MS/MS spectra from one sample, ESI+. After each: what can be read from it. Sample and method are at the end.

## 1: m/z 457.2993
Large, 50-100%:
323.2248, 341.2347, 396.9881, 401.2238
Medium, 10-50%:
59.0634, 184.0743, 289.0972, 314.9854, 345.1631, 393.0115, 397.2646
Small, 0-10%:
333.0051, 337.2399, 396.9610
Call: Ion formula probably C28H42ClN2O+. RT 3.7 min.

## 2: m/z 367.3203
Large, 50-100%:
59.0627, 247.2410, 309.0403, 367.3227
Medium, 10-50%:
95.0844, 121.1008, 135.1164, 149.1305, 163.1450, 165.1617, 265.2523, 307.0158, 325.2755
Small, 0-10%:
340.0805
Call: Likely formula C23H42O3 ([M+H]+, ion C23H43O3+). RT 4.0 min.

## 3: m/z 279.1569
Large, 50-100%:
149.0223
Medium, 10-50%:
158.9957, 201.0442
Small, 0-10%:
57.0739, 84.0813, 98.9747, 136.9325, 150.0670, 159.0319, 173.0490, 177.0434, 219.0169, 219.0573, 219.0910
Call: Reads as calcium adduct ion (CaC10H27N2O4+). RT 4.0 min.

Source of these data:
Organism: Rattus norvegicus
Preparation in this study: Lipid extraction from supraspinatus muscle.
This injection: setting: right shoulder; health: rotator cuff tear; time: 30 days after surgery; material: supraspinatus muscle
Study: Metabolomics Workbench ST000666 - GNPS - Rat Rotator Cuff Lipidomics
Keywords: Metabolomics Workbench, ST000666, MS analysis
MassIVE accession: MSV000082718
